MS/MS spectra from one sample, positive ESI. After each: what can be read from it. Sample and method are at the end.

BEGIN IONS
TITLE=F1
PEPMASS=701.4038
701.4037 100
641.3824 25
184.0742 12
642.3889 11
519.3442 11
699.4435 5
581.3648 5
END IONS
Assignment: Neutral losses: C2H4O2 to 641.3824. Candidate ion formulas, none certain: C42H52F3N4O2+ (89% of fragment height). Retention time: 514 s.

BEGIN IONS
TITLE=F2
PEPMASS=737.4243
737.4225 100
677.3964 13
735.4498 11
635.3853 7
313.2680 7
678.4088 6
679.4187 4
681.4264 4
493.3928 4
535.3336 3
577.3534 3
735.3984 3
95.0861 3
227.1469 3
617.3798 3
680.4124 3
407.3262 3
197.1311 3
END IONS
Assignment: Tentative composition C41H62NaO10+. This scan alone may not settle the call. Retention time: 484 s.

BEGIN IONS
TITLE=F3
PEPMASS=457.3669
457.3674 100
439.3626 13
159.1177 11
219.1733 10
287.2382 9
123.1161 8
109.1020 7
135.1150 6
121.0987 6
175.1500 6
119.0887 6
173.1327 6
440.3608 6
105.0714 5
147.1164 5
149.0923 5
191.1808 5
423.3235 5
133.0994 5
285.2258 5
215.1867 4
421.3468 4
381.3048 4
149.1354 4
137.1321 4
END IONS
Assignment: Composition C30H49O3+; not identified further. Retention time: 478 s.

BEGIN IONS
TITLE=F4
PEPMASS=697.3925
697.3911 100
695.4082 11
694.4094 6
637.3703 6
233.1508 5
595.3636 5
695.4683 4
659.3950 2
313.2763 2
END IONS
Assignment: Tentative composition C38H58NaO10+. Retention time: 442 s.

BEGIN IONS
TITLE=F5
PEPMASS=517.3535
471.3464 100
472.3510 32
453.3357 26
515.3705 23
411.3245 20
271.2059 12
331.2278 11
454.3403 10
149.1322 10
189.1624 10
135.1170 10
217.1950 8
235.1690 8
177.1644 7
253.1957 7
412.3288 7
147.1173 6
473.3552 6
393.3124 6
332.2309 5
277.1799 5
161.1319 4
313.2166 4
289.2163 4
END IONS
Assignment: Neutral losses: CH2O2 to 471.3464, CH2O2 + H2O to 453.3357. Fragments with one fitting formula: 149.1322 C11H17+, 147.1173 C11H15+, 135.1170 C10H15+. Retention time: 427 s.

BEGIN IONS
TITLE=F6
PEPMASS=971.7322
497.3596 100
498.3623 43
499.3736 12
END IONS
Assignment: Tentative composition C60H100NaO8+. Retention time: 483 s.
Annotated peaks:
499.3736 = C30H52NaO4+
497.3596 = C30H50NaO4+

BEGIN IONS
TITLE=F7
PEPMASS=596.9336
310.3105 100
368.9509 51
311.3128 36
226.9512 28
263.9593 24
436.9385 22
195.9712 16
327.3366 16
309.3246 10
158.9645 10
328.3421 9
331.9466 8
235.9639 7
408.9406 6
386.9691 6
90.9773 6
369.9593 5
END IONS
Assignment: Likely inorganic or metal-containing ion. Retention time: 714 s.

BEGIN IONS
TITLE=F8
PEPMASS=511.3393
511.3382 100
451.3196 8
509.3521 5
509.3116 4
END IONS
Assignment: Composition C30H48NaO5+; not identified further. Retention time: 494 s.

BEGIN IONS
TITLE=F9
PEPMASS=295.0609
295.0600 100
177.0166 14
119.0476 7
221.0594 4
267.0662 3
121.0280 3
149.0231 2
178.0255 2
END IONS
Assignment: Likely formula C17H10O5 ([M+H]+, ion C17H11O5+). Retention time: 368 s.

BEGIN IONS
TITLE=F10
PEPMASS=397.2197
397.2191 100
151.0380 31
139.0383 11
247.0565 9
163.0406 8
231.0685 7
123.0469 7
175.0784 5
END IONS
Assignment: Tentatively Tsangane L 3-glucoside, CC1=C(CCC(C)O)C(C)(C)CC(OC2OC(CO)C(O)C(O)C2O)C1 or a related isomer (C19H34O7, [M+Na]+). Likely class: Prenol lipids. This ion alone may not settle the call. Retention time: 234 s.
Annotated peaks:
397.2191 = precursor
151.0380 = C8H7O3+
139.0383 = C7H7O3+

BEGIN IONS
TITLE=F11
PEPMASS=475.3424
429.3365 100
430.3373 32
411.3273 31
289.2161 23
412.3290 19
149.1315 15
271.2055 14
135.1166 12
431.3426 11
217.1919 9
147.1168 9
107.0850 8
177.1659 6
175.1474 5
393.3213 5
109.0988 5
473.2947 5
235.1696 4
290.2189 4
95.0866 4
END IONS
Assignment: Tentative composition C29H47O5+. The call may need more than this one scan. Retention time: 371 s.
Annotated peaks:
429.3365 = C28H45O3+ (loss of CH2O2)
289.2161 = C19H29O2+
271.2055 = C19H27O+
235.1696 = C15H23O2+
175.1474 = C13H19+
149.1315 = C11H17+
147.1168 = C11H15+
135.1166 = C10H15+
107.0850 = C8H11+

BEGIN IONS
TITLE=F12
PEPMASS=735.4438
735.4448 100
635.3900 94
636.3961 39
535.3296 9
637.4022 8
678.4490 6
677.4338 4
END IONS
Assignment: Likely formula C42H64O9 ([M+Na]+, ion C42H64NaO9+). Retention time: 527 s.
Annotated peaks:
735.4448 = precursor
635.3900 = C37H56NaO7+
Structure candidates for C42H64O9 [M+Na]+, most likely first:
C=CCCC(=O)OCC1(C)C(O)CCC2(C)C1CCC1(C)C2CC=C2C3CC(C)(C)C(OC(C)=O)C(O)C3(COC(=O)CCC=C)C(O)CC21C, p=0.21
CC=C(C)C(=O)OC1C(OC(=O)C(C)=CC)C2(CO)C(CC1(C)C)C1=CCC3C4(C)CCC(O)C(C)(C)C4CCC3(C)C1(C)C(O)C2OC(C)=O, p=0.10
none of these, p=0.69

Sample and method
Species: Camellia sinensis
Acquired on: maXis
Method: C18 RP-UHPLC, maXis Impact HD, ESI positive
Material: dry tea leaves
Strain: Oolong tea
Treatment: no brewing (dry leaves)
Extract: ethanol-water (19:1)
Brand: Prince of Peace
Dataset: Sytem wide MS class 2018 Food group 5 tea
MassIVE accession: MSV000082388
